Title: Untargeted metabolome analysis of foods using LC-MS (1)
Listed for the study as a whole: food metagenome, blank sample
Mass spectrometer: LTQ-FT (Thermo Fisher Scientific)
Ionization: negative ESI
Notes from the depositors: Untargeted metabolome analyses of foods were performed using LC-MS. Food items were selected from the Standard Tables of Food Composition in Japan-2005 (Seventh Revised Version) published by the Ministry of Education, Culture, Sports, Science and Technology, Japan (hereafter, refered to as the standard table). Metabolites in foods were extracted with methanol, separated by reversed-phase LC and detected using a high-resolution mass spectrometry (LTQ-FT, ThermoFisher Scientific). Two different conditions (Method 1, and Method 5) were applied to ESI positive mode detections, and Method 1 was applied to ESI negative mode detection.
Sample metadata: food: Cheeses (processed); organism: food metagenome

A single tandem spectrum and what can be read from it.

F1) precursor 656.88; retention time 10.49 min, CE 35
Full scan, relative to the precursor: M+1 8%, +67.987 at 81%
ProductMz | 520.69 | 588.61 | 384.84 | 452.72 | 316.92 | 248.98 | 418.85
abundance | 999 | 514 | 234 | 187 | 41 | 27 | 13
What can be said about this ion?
Likely inorganic or metal-containing ion. (p = 0.65)
